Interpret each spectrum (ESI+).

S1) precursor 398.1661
strong (>30%): 145.050 [C6H9O4+] 175.060 [C7H11O5+] 273.060 345.118 [C15H21O9+] 363.128 [C15H23O10+]
medium (5-30%): 57.035 [C3H5O+] 73.066 [C4H9O+] 75.045 [C3H7O2+] 79.022 89.024 [C3H5O3+] 101.024 [C4H5O3+] 101.060 [C5H9O2+] 117.055 [C5H9O3+] 129.055 [C6H9O3+] 143.071 157.050 [C7H9O4+] 173.045 [C7H9O5+] 176.064 189.076 [C8H13O5+] 191.055 [C7H11O6+] 227.055 245.065 245.102 [C11H17O6+] 291.071 327.107 [C15H19O8+] 346.122 347.133 364.132
weak (<5%): 103.040 171.065 [C8H11O4+] 185.081 215.055 [C9H11O6+] 255.050 257.066 274.064 327.069
Interpretation: Ion formula probably C15H28NO11+. A better scan would help confirm this. Confidence 0.74. RT 2.3 min.

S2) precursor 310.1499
strong (>30%): 73.066 [C4H9O+] 101.060 [C5H9O2+] 143.071 155.070 [C8H11O3+] 175.060 [C7H11O5+] 183.066 [C9H11O4+] 257.102 [C12H17O6+] 275.113 [C12H19O7+]
medium (5-30%): 57.035 [C3H5O+] 71.050 [C4H7O+] 75.045 [C3H7O2+] 89.024 [C3H5O3+] 101.024 [C4H5O3+] 103.040 [C4H7O3+] 117.055 [C5H9O3+] 129.055 [C6H9O3+] 135.065 [C5H11O4+] 145.050 [C6H9O4+] 153.076 [C5H13O5+] 156.074 173.081 [C8H13O4+] 184.069 185.045 189.076 [C8H13O5+] 201.076 [C9H13O5+] 203.055 247.118 [C11H19O6+] 258.106 259.082 276.116
weak (<5%): 115.076 [C6H11O2+] 129.019 157.050 [C7H9O4+] 159.065 168.033 264.102
Interpretation: Ion C12H24NO8+, likely [M+NH4]+ of C12H20O8; structure open. A better scan would help confirm this. Confidence 0.72. RT 2.3 min.

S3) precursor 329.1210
strong (>30%): 136.076 257.063 [C9H14NaO7+] 329.121 [precursor]
medium (5-30%): 73.066 [C4H9O+] 79.022 101.024 [C4H5O3+] 101.061 [C5H9O2+] 107.050 [C7H7O+] 111.045 [C6H7O2+] 129.055 [C6H9O3+] 137.080 143.071 145.050 [C6H9O4+] 150.951 168.962 191.059 203.091 [C7H16NaO5+] 221.092 224.089 229.069 [C8H14NaO6+] 258.067 275.112 312.105 313.089 [C12H18NaO8+]
weak (<5%): 85.029 [C4H5O2+] 86.097 87.045 [C4H7O2+] 103.040 [C4H7O3+] 117.055 [C5H9O3+] 161.013 185.043 [C6H10NaO5+] 211.058 [C8H12NaO5+] 242.101 243.084 [C9H16NaO6+] 245.062 299.139
Interpretation: Ion C13H22NaO8+, likely [M+Na]+ of C13H22O8; structure open. Another ion of the same compound would help confirm this. Confidence 0.82. RT 2.3 min.

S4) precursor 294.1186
strong (>30%): 73.066 [C4H9O+] 143.071
medium (5-30%): 57.035 [C3H5O+] 69.035 [C4H5O+] 71.050 [C4H7O+] 87.045 [C4H7O2+] 89.024 [C3H5O3+] 99.045 [C5H7O2+] 101.024 [C4H5O3+] 101.061 [C5H9O2+] 103.040 [C4H7O3+] 115.039 [C5H7O3+] 117.055 [C5H9O3+] 129.055 [C6H9O3+] 135.066 [C5H11O4+] 144.074 145.050 [C6H9O4+] 157.050 [C7H9O4+] 173.081 [C8H13O4+] 175.060 [C7H11O5+] 185.045 [C8H9O5+] 189.076 [C8H13O5+] 203.055 [C8H11O6+] 252.065 259.081 [C11H15O7+] 261.097
weak (<5%): 71.014 [C3H3O2+] 75.045 [C3H7O2+] 79.022 152.952 171.065 [C8H11O4+] 178.071 185.081 [C9H13O4+] 220.061 243.086 261.061
Interpretation: Ion C11H20NO8+, likely [M+NH4]+ of C11H16O8; structure open. Confidence 0.87. RT 2.3 min.

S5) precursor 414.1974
strong (>30%): 73.066 [C4H9O+] 101.060 [C5H9O2+] 117.055 [C5H9O3+] 143.071 145.050 [C6H9O4+] 187.061 [C8H11O5+]
medium (5-30%): 57.035 [C3H5O+] 79.022 99.045 [C5H7O2+] 101.024 [C4H5O3+] 103.040 [C4H7O3+] 115.039 [C5H7O3+] 115.076 [C6H11O2+] 118.058 122.058 129.055 [C6H9O3+] 159.065 [C7H11O4+] 171.065 [C8H11O4+] 173.045 [C7H9O5+] 173.081 [C8H13O4+] 175.061 [C7H11O5+] 189.076 [C8H13O5+] 191.056 [C7H11O6+] 199.061 [C9H11O5+] 215.054 227.039 [C6H11O9+] 243.086 245.065 261.060 273.060 275.044 327.121 343.064 343.103 345.118 361.114
Interpretation: Ion C16H32NO11+, likely [M+NH4]+ of C16H28O11; structure open. Confidence 0.82. RT 2.4 min.

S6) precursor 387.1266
strong (>30%): 73.066 [C4H9O+] 101.060 [C5H9O2+] 117.055 [C5H9O3+] 143.071 145.050 [C6H9O4+] 215.055 [C9H11O6+] 261.061 315.107 333.118 387.126 [precursor]
medium (5-30%): 57.035 [C3H5O+] 79.022 85.029 [C4H5O2+] 103.040 [C4H7O3+] 105.038 131.035 [C5H7O4+] 136.039 159.065 [C7H11O4+] 173.045 [C7H9O5+] 185.042 [C6H10NaO5+] 189.076 [C8H13O5+] 191.056 [C7H11O6+] 199.059 [C7H12NaO5+] 216.059 226.034 227.052 [C8H12NaO6+] 243.050 252.050 273.059 [C9H14NaO8+] 289.090 [C10H18NaO8+] 298.126 299.108 315.068 [C11H16NaO9+] 316.111 317.084 [C11H18NaO9+] 334.122
Interpretation: Ion C15H24NaO10+, likely [M+Na]+ of C15H24O10; structure open. Another ion of the same compound would help confirm this. Confidence 0.76. RT 2.3 min.

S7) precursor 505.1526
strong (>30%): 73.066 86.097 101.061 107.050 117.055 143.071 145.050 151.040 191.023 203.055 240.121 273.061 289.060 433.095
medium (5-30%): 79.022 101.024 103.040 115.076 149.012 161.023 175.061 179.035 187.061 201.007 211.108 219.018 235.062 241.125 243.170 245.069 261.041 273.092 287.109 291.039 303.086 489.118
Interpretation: Low-mass fragments fit 117.055 C5H9O3+, 103.040 C4H7O3+, 101.061 C5H9O2+, 101.024 C4H5O3+, 86.097 C5H12N+, 73.066 C4H9O+. RT 2.3 min.

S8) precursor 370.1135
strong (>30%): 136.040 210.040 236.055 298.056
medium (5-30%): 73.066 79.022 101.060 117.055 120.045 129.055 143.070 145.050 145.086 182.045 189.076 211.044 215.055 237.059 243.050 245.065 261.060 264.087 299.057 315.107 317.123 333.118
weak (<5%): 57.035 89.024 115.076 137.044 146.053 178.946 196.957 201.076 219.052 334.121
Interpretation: Formula candidates: C16H20NO9+ (score 0.73, explains 81%); C17H24NO4S2+ (score 0.27, explains 90%). Under C16H20NO9+: fragments: 315.107 C14H19O8+, 298.056 C12H12NO8+, 264.087 C13H14NO5+, 261.060 C10H13O8+, 245.065 C10H13O7+, 243.050 C10H11O7+, 236.055 C11H10NO5+, 215.055 C9H11O6+, 210.040 C9H8NO5+, 189.076 C8H13O5+, 182.045 C8H8NO4+, 145.086 C7H13O3+, 145.050 C6H9O4+, 129.055 C6H9O3+, 117.055 C5H9O3+, 101.060 C5H9O2+, 73.066 C4H9O+, 57.035 C3H5O+. RT 2.4 min.

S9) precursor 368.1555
strong (>30%): 73.066 [C4H9O+] 143.071 145.050 [C6H9O4+] 215.055 243.050 261.062 315.108 [C14H19O8+] 333.118 [C14H21O9+]
medium (5-30%): 57.035 [C3H5O+] 79.022 89.024 [C3H5O3+] 101.060 [C5H9O2+] 103.040 [C4H7O3+] 105.038 115.039 [C5H7O3+] 115.076 [C6H11O2+] 117.055 [C5H9O3+] 119.053 129.055 [C6H9O3+] 136.040 144.074 145.086 [C7H13O3+] 146.053 171.065 [C8H11O4+] 173.045 [C7H9O5+] 175.060 [C7H11O5+] 189.076 [C8H13O5+] 191.055 [C7H11O6+] 203.092 [C9H15O5+] 210.040 236.056 [C11H10NO5+] 267.134 298.057 316.111 317.123 334.121
Interpretation: Ion formula probably C14H26NO10+. A better scan would help confirm this. Confidence 0.69. RT 2.3 min.

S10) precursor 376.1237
strong (>30%): 107.050 [C7H7O+] 123.045 [C7H7O2+] 130.159 161.024 [C9H5O3+] 197.081 [C10H13O4+] 279.065
medium (5-30%): 57.035 [C3H5O+] 73.066 [C4H9O+] 86.061 86.097 87.045 [C4H7O2+] 99.045 [C5H7O2+] 101.024 [C4H5O3+] 101.060 [C5H9O2+] 103.040 [C4H7O3+] 115.040 [C5H7O3+] 115.076 [C6H11O2+] 117.055 [C5H9O3+] 121.029 [C7H5O2+] 129.055 [C6H9O3+] 135.044 [C8H7O2+] 143.071 145.050 [C6H9O4+] 151.039 [C8H7O3+] 179.034 [C9H7O4+] 207.065 [C11H11O4+] 225.074 231.048 243.088 [C11H15O6+] 253.069 269.099 280.069 297.076 303.069 357.116 374.111
Interpretation: Ion formula probably C15H22NO10+. Confidence 0.82. RT 2.3 min.

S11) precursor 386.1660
strong (>30%): 117.055 [C5H9O3+] 143.071 145.050 [C6H9O4+] 215.055 261.061 315.108 [C14H19O8+] 333.118 [C14H21O9+]
medium (5-30%): 57.035 [C3H5O+] 73.066 [C4H9O+] 79.022 89.024 [C3H5O3+] 101.060 [C5H9O2+] 115.039 [C5H7O3+] 115.076 [C6H11O2+] 131.034 [C5H7O4+] 146.053 152.034 [C7H6NO3+] 155.070 [C8H11O3+] 159.065 [C7H11O4+] 173.045 [C7H9O5+] 183.064 187.060 [C8H11O5+] 189.077 [C8H13O5+] 191.055 [C7H11O6+] 199.058 216.059 226.035 243.050 252.051 298.126 299.108 313.053 315.069 316.111 334.122
weak (<5%): 144.074
Interpretation: Ion C14H28NO11+, likely [M+NH4]+ of C14H24O11; structure open. Confidence 0.84. RT 2.3 min.

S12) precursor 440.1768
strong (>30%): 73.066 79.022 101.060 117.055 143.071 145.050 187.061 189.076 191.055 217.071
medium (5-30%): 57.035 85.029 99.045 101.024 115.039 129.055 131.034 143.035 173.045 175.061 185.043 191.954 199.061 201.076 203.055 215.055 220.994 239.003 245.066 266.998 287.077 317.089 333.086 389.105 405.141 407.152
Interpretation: Mass differences fit H2O + NH3 to 405.141. Low-mass fragments fit 117.055 C5H9O3+, 115.039 C5H7O3+, 101.060 C5H9O2+, 101.024 C4H5O3+, 99.045 C5H7O2+, 85.029 C4H5O2+, 73.066 C4H9O+, 57.035 C3H5O+. RT 2.3 min.

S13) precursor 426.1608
strong (>30%): 73.066 [C4H9O+] 79.022 89.024 [C3H5O3+] 101.024 [C4H5O3+] 101.061 [C5H9O2+] 115.076 [C6H11O2+] 117.055 [C5H9O3+] 129.055 [C6H9O3+] 130.159 [C8H20N+] 143.070 145.050 [C6H9O4+] 165.938 173.045 [C7H9O5+] 175.060 [C7H11O5+] 189.076 [C8H13O5+] 191.055 [C7H11O6+] 201.076 [C9H13O5+] 203.055 [C8H11O6+] 203.092 [C9H15O5+] 273.060 301.056 319.067 373.113 [C16H21O10+] 391.123 [C16H23O11+]
medium (5-30%): 57.035 [C3H5O+] 75.045 [C3H7O2+] 85.029 [C4H5O2+] 103.040 [C4H7O3+] 113.060 [C6H9O2+] 157.049 [C7H9O4+] 183.949 185.045 [C8H9O5+] 187.060 [C8H11O5+] 206.978 [C5H3O9+] 224.988 [C5H5O10+] 275.077 [C11H15O8+]
Interpretation: Ion formula probably C16H28NO12+. Confidence 0.56. RT 2.4 min.

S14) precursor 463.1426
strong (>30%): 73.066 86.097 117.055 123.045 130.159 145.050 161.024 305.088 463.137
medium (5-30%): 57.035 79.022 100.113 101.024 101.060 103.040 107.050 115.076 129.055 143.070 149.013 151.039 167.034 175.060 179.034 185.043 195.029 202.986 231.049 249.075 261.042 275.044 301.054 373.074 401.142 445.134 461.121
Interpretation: Mass differences fit H2O to 445.134. Low-mass fragments fit 130.159 C8H20N+, 129.055 C6H9O3+, 117.055 C5H9O3+, 103.040 C4H7O3+, 101.060 C5H9O2+, 101.024 C4H5O3+, 100.113 C6H14N+, 86.097 C5H12N+, 73.066 C4H9O+, 57.035 C3H5O+. RT 2.3 min.

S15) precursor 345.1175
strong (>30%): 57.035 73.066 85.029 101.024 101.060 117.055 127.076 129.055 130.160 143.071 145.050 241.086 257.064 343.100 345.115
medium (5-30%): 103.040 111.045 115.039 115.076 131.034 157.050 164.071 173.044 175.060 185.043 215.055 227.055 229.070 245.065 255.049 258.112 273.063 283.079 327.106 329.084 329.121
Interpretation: Low-mass fragments fit 130.160 C8H20N+, 117.055 C5H9O3+, 115.039 C5H7O3+, 103.040 C4H7O3+, 101.060 C5H9O2+, 101.024 C4H5O3+, 85.029 C4H5O2+, 73.066 C4H9O+, 57.035 C3H5O+. RT 2.4 min.

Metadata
Sample origin: Fusarium fujikuroi
Mass spectrometer: Q Exactive
Material: culture extract
Medium: high-nitrogen ICI medium (60 mM NH4NO3)
Treatment: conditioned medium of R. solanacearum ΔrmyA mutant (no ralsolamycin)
Data set: Fusarium
Tags: Co-Culture 10% ICI 100% ICI
Accession: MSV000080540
